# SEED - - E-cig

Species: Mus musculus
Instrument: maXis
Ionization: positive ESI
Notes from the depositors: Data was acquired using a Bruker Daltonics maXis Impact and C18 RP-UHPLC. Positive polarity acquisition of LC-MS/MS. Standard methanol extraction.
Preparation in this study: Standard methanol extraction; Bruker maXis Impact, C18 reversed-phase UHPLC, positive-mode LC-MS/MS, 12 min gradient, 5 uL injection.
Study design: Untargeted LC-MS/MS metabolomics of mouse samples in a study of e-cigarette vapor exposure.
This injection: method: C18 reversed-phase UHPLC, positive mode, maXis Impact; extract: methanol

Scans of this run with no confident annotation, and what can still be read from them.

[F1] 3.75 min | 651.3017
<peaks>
mz: 478.196 y: 1.000
mz: 337.117 y: 0.967
mz: 619.275 y: 0.719 ann: C33H39N4O8+ (CH4O lost)
mz: 339.132 y: 0.637 ann: C19H19N2O4+
mz: 338.123 y: 0.546
mz: 479.201 y: 0.415
mz: 371.159 y: 0.395
mz: 510.222 y: 0.352
mz: 166.085 y: 0.307 ann: C9H12NO2+
mz: 620.277 y: 0.297
mz: 369.143 y: 0.288
mz: 313.117 y: 0.216
mz: 340.136 y: 0.162
mz: 480.207 y: 0.162
mz: 385.139 y: 0.161
mz: 651.301 y: 0.153 ann: C34H43N4O9+ (precursor)
mz: 511.227 y: 0.142
mz: 370.148 y: 0.119
mz: 307.165 y: 0.116
mz: 297.122 y: 0.099 ann: C17H17N2O3+
mz: 140.069 y: 0.091 ann: C7H10NO2+
mz: 372.163 y: 0.080
mz: 261.122 y: 0.077 ann: C14H17N2O3+
mz: 621.280 y: 0.064
mz: 204.064 y: 0.063 ann: C11H10NO3+
mz: 601.263 y: 0.062 ann: C33H37N4O7+ (CH6O2 lost)
mz: 460.187 y: 0.057
mz: 289.152 y: 0.056 ann: C16H21N2O3+
</peaks>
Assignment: Likely formula C34H42N4O9 ([M+H]+, ion C34H43N4O9+). Likely class: Tetrapyrroles and derivatives. Estimated probability 0.89.
Chance of each structure for C34H42N4O9 [M+H]+: COC(=O)C1C(=O)c2c([nH]c(CC3NC(=O)C(C)=C3CCO)c2C)C1c1[nH]c(CC2NC(=O)C(CCO)=C2C)c(C)c1CCC(=O)O (in silico), p=0.17; something else, p=0.83

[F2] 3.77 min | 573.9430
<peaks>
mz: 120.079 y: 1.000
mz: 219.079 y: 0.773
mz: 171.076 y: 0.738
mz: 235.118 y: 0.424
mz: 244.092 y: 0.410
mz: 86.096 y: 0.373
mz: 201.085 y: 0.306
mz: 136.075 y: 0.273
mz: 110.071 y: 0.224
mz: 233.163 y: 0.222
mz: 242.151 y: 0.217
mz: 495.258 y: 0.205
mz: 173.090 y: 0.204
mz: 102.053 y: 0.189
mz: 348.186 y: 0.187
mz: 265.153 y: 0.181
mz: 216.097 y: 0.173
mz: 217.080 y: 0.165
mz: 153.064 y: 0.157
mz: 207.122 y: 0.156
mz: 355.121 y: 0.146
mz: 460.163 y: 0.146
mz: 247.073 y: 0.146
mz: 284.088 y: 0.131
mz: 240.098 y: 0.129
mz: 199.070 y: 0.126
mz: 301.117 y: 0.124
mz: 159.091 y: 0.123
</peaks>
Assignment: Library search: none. No formula scored well. Low-mass fragments fit 102.053 C4H8NO2+, 86.096 C5H12N+. Often a marker: 86.096 (leucine or isoleucine immonium); isomers are possible.

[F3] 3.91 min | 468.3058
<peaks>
mz: 156.076 y: 1.000 ann: C6H10N3O2+
mz: 468.305 y: 0.718 ann: C24H42N3O6+ (precursor)
mz: 110.070 y: 0.617 ann: C5H8N3+
mz: 466.289 y: 0.159
mz: 422.300 y: 0.102 ann: C23H40N3O4+ (CH2O2 lost)
mz: 157.082 y: 0.101
mz: 111.074 y: 0.051
mz: 420.284 y: 0.049 ann: C23H38N3O4+ (CH4O2 lost)
mz: 465.185 y: 0.039
mz: 135.115 y: 0.039
mz: 130.084 y: 0.037
mz: 345.179 y: 0.036
mz: 423.306 y: 0.034
mz: 86.095 y: 0.033
mz: 95.060 y: 0.033
mz: 450.294 y: 0.030
mz: 465.246 y: 0.030
mz: 112.086 y: 0.030
mz: 404.286 y: 0.027
mz: 107.084 y: 0.026
mz: 125.094 y: 0.026
mz: 259.087 y: 0.026
mz: 238.152 y: 0.023
mz: 121.100 y: 0.023
mz: 202.121 y: 0.022
mz: 313.145 y: 0.022
mz: 422.155 y: 0.022
mz: 405.286 y: 0.021
</peaks>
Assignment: Likely formula C24H41N3O6 ([M+H]+, ion C24H42N3O6+). Likely class: Carboxylic acids and derivatives. This scan alone may not settle the call. Estimated probability 0.90.

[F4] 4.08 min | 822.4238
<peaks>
mz: 344.144 y: 1.000
mz: 457.228 y: 0.392
mz: 604.294 y: 0.274
mz: 201.122 y: 0.232 ann: C9H17N2O3+
mz: 229.115 y: 0.218 ann: C10H17N2O4+
mz: 345.147 y: 0.181
mz: 429.232 y: 0.151
mz: 261.160 y: 0.126 ann: C20H21+
mz: 233.164 y: 0.123 ann: C14H21N2O+
mz: 717.382 y: 0.120
mz: 458.230 y: 0.088
mz: 120.080 y: 0.081 ann: C8H10N+
mz: 376.187 y: 0.081
mz: 605.300 y: 0.077
mz: 491.210 y: 0.066
mz: 594.303 y: 0.062
mz: 576.300 y: 0.060
mz: 249.123 y: 0.056 ann: C13H17N2O3+
mz: 86.094 y: 0.054
mz: 277.121 y: 0.047 ann: C19H17O2+
mz: 342.203 y: 0.043
mz: 446.189 y: 0.042
mz: 822.430 y: 0.041
mz: 707.383 y: 0.039
mz: 326.133 y: 0.039
mz: 430.238 y: 0.038
mz: 366.204 y: 0.036
mz: 466.238 y: 0.034
</peaks>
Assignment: Likely formula C38H59N7O13 ([M+H]+, ion C38H60N7O13+). Estimated probability 0.77.

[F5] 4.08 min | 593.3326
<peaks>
mz: 343.164 y: 1.000
mz: 344.169 y: 0.295
mz: 591.317 y: 0.167
mz: 468.248 y: 0.122
mz: 593.332 y: 0.118 ann: C33H45N4O6+ (precursor)
mz: 467.240 y: 0.091 ann: C28H35O6+
mz: 345.176 y: 0.085
mz: 466.233 y: 0.080
mz: 469.252 y: 0.046
mz: 470.262 y: 0.040
</peaks>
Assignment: Likely formula C33H44N4O6 ([M+H]+, ion C33H45N4O6+). Likely class: Tetrapyrroles and derivatives. Estimated probability 0.87.
Chance of each structure for C33H44N4O6 [M+H]+: CCC1=C(C)C(=O)NC1CC1=NC(=Cc2[nH]c(CC3NC(=O)C(CC)C3C)c(C)c2CCC(=O)O)C(CCC(=O)O)=C1C (in silico), p=0.12; CCC=C(C)C(Cc1[nH]c(C=C2N=C(CC3NC(=O)C(C)=C3CC)C(C)=C2CCC(=O)O)c(CCC(=O)O)c1C)NC=O, p=0.04; something else, p=0.84

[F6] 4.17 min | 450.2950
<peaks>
mz: 450.295 y: 1.000 ann: C24H40N3O5+ (precursor)
mz: 110.070 y: 0.358 ann: C5H8N3+
mz: 404.290 y: 0.263 ann: C23H38N3O3+ (CH2O2 lost)
mz: 156.075 y: 0.213 ann: C6H10N3O2+
mz: 406.304 y: 0.072 ann: C23H40N3O3+ (CO2 lost)
mz: 448.277 y: 0.066
mz: 405.289 y: 0.057
mz: 111.071 y: 0.044
mz: 95.058 y: 0.040 ann: C5H7N2+
mz: 293.212 y: 0.030
mz: 157.090 y: 0.026
mz: 136.062 y: 0.025
mz: 112.085 y: 0.022 ann: C5H10N3+
mz: 131.084 y: 0.021 ann: C10H11+
mz: 432.279 y: 0.020 ann: C24H38N3O4+ (H2O lost)
mz: 447.286 y: 0.020
mz: 70.064 y: 0.019 ann: C4H8N+
mz: 211.128 y: 0.019 ann: C7H19N2O5+
mz: 151.109 y: 0.018
mz: 86.097 y: 0.018 ann: C5H12N+
mz: 161.094 y: 0.018 ann: C11H13O+
mz: 79.052 y: 0.017
mz: 93.068 y: 0.016 ann: C7H9+
mz: 255.116 y: 0.016
mz: 262.200 y: 0.015 ann: C13H28NO4+
mz: 407.306 y: 0.015
mz: 433.262 y: 0.015 ann: C24H37N2O5+ (NH3 lost)
</peaks>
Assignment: Likely formula C24H39N3O5 ([M+H]+, ion C24H40N3O5+). Likely class: Carboxylic acids and derivatives. Estimated probability 0.78.

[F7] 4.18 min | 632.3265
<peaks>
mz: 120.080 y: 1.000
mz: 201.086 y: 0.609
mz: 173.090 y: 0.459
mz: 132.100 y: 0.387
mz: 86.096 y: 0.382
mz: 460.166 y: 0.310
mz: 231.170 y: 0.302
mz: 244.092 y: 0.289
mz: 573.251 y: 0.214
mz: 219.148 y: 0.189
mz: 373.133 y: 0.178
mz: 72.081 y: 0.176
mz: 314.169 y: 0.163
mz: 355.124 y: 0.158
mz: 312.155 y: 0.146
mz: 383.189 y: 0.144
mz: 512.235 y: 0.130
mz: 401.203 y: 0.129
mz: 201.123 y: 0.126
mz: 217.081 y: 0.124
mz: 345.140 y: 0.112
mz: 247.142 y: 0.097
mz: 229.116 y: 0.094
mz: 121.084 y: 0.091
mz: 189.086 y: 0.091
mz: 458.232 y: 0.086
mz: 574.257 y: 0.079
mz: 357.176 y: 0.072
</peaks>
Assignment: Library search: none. No formula scored well. Losses from the precursor: C3H9N to 573.251. Low-mass fragments fit 120.080 C8H10N+, 86.096 C5H12N+, 72.081 C4H10N+. Often a marker: 120.080 (phenylalanine immonium), 86.096 (leucine or isoleucine immonium); isomers are possible.

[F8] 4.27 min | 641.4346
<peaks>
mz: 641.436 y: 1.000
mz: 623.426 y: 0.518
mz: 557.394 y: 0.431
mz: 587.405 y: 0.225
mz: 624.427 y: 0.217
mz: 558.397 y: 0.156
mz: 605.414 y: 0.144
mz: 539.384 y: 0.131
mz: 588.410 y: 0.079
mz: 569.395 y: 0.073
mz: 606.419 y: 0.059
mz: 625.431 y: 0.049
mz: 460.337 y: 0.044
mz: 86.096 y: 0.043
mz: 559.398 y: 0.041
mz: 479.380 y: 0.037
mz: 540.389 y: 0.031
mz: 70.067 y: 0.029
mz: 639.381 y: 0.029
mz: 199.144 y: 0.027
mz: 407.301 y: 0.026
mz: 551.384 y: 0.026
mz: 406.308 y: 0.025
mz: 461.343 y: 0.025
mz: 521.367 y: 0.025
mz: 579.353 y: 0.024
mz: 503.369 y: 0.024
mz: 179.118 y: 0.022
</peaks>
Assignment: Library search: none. Ranked ion formulas (unconfirmed): C34H61N2O9+ (91% of fragment height). Losses from the precursor: 2 H2O to 605.414. Low-mass fragments fit 86.096 C5H12N+.

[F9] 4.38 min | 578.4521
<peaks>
mz: 578.451 y: 1.000 ann: C33H60N3O5+ (precursor)
mz: 560.441 y: 0.162 ann: C33H58N3O4+ (H2O lost)
mz: 542.429 y: 0.090 ann: C33H56N3O3+ (2 H2O lost)
mz: 561.442 y: 0.050
mz: 524.419 y: 0.033 ann: C33H54N3O2+ (3 H2O lost)
mz: 543.436 y: 0.031
mz: 430.331 y: 0.029
mz: 448.342 y: 0.028
mz: 412.322 y: 0.026
mz: 525.418 y: 0.017 ann: C30H57N2O5+ (C3H3N lost)
mz: 120.079 y: 0.016 ann: C8H10N+
mz: 394.308 y: 0.013
mz: 562.448 y: 0.010
mz: 100.077 y: 0.010
mz: 431.332 y: 0.009
mz: 576.340 y: 0.009
mz: 395.314 y: 0.008 ann: C24H43O4+
mz: 413.325 y: 0.007
mz: 177.103 y: 0.007
mz: 449.353 y: 0.007 ann: C30H45N2O+
mz: 319.240 y: 0.006
mz: 487.285 y: 0.006
mz: 188.173 y: 0.006
mz: 556.263 y: 0.005
</peaks>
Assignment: [M+H]+ of C33H59N3O5; a weak lead is N-acetyl-spermidine-CA, CC(=O)NCCCCNCCCNC(=O)CCC(C)C1CCC2C3C(O)CC4CC(O)CCC4(C)C3CC(O)C12C or something close to it. Likely class: Steroids and steroid derivatives. Estimated probability 0.60.
Chance of each structure for C33H59N3O5 [M+H]+: CC(=O)NCCCCNCCCNC(=O)CCC(C)C1CCC2C3C(O)C(O)C4CC(O)CCC4(C)C3CCC12C, p=0.25; N-acetyl-spermidine-CA, CC(=O)NCCCCNCCCNC(=O)CCC(C)C1CCC2C3C(O)CC4CC(O)CCC4(C)C3CC(O)C12C, p=0.17; CC(=O)NCCCNCCCCNC(=O)CCC(C)C1CCC2C3C(O)CC4CC(O)CCC4(C)C3CC(O)C12C (in silico), p=0.11; something else, p=0.47

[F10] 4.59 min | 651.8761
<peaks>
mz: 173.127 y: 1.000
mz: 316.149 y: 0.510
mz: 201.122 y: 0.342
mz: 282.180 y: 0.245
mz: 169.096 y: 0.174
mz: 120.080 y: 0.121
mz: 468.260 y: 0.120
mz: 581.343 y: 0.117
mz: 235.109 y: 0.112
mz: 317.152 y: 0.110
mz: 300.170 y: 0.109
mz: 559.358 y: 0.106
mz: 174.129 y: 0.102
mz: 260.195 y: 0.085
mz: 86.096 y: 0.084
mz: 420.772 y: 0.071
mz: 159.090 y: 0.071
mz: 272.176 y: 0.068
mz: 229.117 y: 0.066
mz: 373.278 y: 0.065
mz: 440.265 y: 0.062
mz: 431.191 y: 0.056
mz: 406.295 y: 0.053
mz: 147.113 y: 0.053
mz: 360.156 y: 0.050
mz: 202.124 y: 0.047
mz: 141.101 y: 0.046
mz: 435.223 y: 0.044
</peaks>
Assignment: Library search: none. No formula scored well. Low-mass fragments fit 120.080 C8H10N+, 86.096 C5H12N+.

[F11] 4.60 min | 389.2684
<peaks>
mz: 353.246 y: 1.000 ann: C24H33O2+ (2 H2O lost)
mz: 371.258 y: 0.609 ann: C24H35O3+ (H2O lost)
mz: 335.235 y: 0.538 ann: C24H31O+ (3 H2O lost)
mz: 227.141 y: 0.303 ann: C16H19O+
mz: 159.116 y: 0.295 ann: C12H15+
mz: 145.101 y: 0.245 ann: C11H13+
mz: 389.271 y: 0.240
mz: 245.152 y: 0.222 ann: C16H21O2+
mz: 197.130 y: 0.207 ann: C15H17+
mz: 229.157 y: 0.198 ann: C16H21O+
mz: 133.100 y: 0.188 ann: C10H13+
mz: 354.250 y: 0.186
mz: 157.099 y: 0.182 ann: C12H13+
mz: 259.167 y: 0.158 ann: C17H23O2+
mz: 211.147 y: 0.150 ann: C16H19+
mz: 175.110 y: 0.148 ann: C12H15O+
mz: 311.198 y: 0.145 ann: C21H27O2+ (C3H10O2 lost)
mz: 147.116 y: 0.144 ann: C11H15+
mz: 241.157 y: 0.141 ann: C17H21O+
mz: 199.148 y: 0.140 ann: C15H19+
mz: 317.228 y: 0.135
mz: 185.133 y: 0.132
mz: 209.133 y: 0.130
mz: 163.111 y: 0.127 ann: C11H15O+
mz: 336.239 y: 0.116
mz: 223.147 y: 0.114
mz: 293.192 y: 0.113
mz: 215.143 y: 0.108 ann: C15H19O+
</peaks>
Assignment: Tentatively 7-Ketodeoxycholic acid, CC(CCC(=O)O)C1CCC2C3C(=O)CC4CC(O)CCC4(C)C3CC(O)C12C (C24H38O5, [M+H-H2O]+). Likely class: Steroids and steroid derivatives. Estimated probability 0.68.
Chance of each structure: 7-Ketodeoxycholic acid, CC(CCC(=O)O)C1CCC2C3C(=O)CC4CC(O)CCC4(C)C3CC(O)C12C as [M+H-H2O]+, p=0.68; CC(CCC(=O)O)C1CCC2C3=CCC4CC(O)CCC4(C)C3=CC(O)C21C as [M+H]+, p=0.04; something else, p=0.28

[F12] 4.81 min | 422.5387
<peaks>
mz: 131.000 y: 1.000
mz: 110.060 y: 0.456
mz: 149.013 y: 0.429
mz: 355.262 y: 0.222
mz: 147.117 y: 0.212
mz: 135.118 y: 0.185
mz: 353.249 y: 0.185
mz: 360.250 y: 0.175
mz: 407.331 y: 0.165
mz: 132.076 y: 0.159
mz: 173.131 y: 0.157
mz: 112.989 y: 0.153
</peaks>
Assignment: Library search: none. No formula scored well. Low-mass fragments fit 173.131 C13H17+, 110.060 C6H8NO+.

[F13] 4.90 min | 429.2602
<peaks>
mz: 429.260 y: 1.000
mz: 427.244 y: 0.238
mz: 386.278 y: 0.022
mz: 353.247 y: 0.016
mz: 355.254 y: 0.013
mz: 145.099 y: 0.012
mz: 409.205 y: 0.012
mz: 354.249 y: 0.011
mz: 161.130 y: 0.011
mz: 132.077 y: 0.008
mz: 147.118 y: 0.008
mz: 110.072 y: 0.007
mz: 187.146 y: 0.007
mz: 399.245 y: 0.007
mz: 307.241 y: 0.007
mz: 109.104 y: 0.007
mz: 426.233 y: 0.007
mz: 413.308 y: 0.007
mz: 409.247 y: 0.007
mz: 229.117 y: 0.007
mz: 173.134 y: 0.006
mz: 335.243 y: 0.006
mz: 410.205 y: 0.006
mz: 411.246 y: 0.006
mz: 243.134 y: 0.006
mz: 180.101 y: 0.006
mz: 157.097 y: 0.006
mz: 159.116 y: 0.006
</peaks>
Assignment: Ion formula C24H38NaO5+; adduct and structure open.

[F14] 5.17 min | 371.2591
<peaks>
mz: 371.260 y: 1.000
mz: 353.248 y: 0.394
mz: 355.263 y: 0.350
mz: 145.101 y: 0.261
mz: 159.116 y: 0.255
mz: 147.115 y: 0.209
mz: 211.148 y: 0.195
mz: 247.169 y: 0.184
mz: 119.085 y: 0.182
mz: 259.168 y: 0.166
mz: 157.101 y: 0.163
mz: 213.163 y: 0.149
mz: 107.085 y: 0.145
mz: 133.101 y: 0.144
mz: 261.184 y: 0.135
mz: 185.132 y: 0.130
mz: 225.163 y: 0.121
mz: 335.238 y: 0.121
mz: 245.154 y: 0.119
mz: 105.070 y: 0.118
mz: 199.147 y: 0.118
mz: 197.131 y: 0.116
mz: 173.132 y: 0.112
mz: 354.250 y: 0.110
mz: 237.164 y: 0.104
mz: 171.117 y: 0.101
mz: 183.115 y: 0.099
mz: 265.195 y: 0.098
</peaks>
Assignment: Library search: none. Ranked ion formulas (unconfirmed): C21H39O3S+ (91% of fragment height). Losses from the precursor: H2O to 353.248, 2 H2O to 335.238. Low-mass fragments fit 173.132 C13H17+, 159.116 C12H15+, 147.115 C11H15+, 145.101 C11H13+, 133.101 C10H13+, 119.085 C9H11+, 107.085 C8H11+, 105.070 C8H9+.

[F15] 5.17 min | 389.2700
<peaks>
mz: 371.259 y: 1.000
mz: 353.249 y: 0.946
mz: 355.263 y: 0.663
mz: 145.100 y: 0.498 ann: C11H13+
mz: 147.116 y: 0.433 ann: C11H15+
mz: 259.169 y: 0.379 ann: C17H23O2+
mz: 335.238 y: 0.368
mz: 159.116 y: 0.361 ann: C12H15+
mz: 161.131 y: 0.285 ann: C12H17+
mz: 354.251 y: 0.284
mz: 173.132 y: 0.282 ann: C13H17+
mz: 199.147 y: 0.271 ann: C15H19+
mz: 252.187 y: 0.271
mz: 372.262 y: 0.269
mz: 119.085 y: 0.260 ann: C9H11+
mz: 211.148 y: 0.255 ann: C16H19+
mz: 185.134 y: 0.225
mz: 133.100 y: 0.222 ann: C10H13+
mz: 245.152 y: 0.219 ann: C16H21O2+
mz: 197.132 y: 0.215 ann: C15H17+
mz: 107.084 y: 0.208 ann: C8H11+
mz: 225.164 y: 0.200 ann: C17H21+
mz: 213.164 y: 0.191
mz: 105.069 y: 0.188 ann: C8H9+
mz: 135.117 y: 0.172 ann: C10H15+
mz: 171.117 y: 0.158 ann: C13H15+
mz: 356.264 y: 0.156
mz: 229.159 y: 0.155 ann: C16H21O+
</peaks>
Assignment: Ion formula C24H37O4+; adduct and structure open. Likely class: Steroids and steroid derivatives. Estimated probability 1.00.

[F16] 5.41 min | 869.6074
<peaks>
mz: 298.211 y: 1.000
mz: 869.607 y: 0.986 ann: C43H81N8O10+ (precursor)
mz: 185.127 y: 0.378 ann: C9H17N2O2+
mz: 411.296 y: 0.349
mz: 494.333 y: 0.289 ann: C25H44N5O5+
mz: 625.427 y: 0.276
mz: 512.343 y: 0.259
mz: 328.222 y: 0.222
mz: 607.418 y: 0.216
mz: 381.248 y: 0.215
mz: 245.184 y: 0.205 ann: C12H25N2O3+
mz: 299.214 y: 0.166
mz: 399.259 y: 0.151
mz: 310.211 y: 0.148 ann: C16H28N3O3+
mz: 215.138 y: 0.147 ann: C10H19N2O3+
mz: 86.095 y: 0.135 ann: C5H12N+
mz: 738.512 y: 0.128
mz: 227.175 y: 0.112 ann: C12H23N2O2+
mz: 626.430 y: 0.109
mz: 253.190 y: 0.101 ann: C14H25N2O2+
mz: 495.336 y: 0.092
mz: 441.306 y: 0.091
mz: 597.433 y: 0.090
mz: 383.300 y: 0.088
mz: 412.299 y: 0.086
mz: 479.360 y: 0.078 ann: C20H47N8O5+
mz: 513.346 y: 0.077
mz: 423.297 y: 0.076
</peaks>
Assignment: Likely formula C43H80N8O10 ([M+H]+, ion C43H81N8O10+). Likely class: Carboxylic acids and derivatives. Estimated probability 0.87.

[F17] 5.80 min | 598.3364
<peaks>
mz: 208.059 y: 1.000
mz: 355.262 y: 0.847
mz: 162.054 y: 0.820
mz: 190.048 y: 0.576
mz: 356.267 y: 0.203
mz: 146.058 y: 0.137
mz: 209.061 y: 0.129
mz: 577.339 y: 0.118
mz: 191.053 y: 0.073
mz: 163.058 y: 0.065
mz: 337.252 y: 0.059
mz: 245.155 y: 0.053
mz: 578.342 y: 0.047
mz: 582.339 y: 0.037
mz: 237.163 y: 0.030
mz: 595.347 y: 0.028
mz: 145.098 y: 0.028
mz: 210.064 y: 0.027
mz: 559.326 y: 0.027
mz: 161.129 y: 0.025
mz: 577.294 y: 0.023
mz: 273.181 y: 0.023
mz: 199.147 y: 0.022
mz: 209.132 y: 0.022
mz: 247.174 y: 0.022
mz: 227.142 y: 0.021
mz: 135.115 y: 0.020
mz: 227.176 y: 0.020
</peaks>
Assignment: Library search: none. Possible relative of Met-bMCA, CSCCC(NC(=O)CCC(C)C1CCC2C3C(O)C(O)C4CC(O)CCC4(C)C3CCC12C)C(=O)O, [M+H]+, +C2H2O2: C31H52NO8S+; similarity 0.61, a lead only. Ranked ion formulas (unconfirmed): C31H52NO8S+ (86% of fragment height).

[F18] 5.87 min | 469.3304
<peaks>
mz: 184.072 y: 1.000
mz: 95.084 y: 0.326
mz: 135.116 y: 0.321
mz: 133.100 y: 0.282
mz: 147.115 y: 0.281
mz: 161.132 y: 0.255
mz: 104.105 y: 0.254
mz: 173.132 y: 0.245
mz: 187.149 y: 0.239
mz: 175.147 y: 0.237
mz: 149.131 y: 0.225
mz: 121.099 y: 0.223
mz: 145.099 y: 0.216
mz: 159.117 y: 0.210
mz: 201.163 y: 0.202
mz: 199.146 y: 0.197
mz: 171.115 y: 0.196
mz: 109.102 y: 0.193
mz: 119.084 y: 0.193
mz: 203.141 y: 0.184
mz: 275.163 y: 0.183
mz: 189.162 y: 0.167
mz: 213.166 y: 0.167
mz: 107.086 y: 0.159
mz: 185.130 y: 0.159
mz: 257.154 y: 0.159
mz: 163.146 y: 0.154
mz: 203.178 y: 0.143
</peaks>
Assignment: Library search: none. Ranked ion formulas (unconfirmed): C22H49N2O6S+ (95% of fragment height). Low-mass fragments fit 173.132 C13H17+, 135.116 C10H15+, 109.102 C8H13+, 107.086 C8H11+, 104.105 C5H14NO+. Often a marker: 104.105 (choline); isomers are possible.

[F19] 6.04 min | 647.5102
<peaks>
mz: 279.230 y: 1.000 ann: C18H31O2+
mz: 280.234 y: 0.183
mz: 261.222 y: 0.177
mz: 297.241 y: 0.168 ann: C18H33O3+
mz: 621.324 y: 0.075
mz: 298.245 y: 0.074
mz: 147.116 y: 0.064 ann: C11H15+
mz: 195.139 y: 0.062
mz: 135.115 y: 0.054 ann: C10H15+
mz: 161.131 y: 0.049 ann: C12H17+
mz: 262.222 y: 0.045
mz: 95.082 y: 0.043
mz: 223.169 y: 0.042 ann: C14H23O2+
</peaks>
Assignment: Ion formula probably C36H71O9+. Estimated probability 0.57.
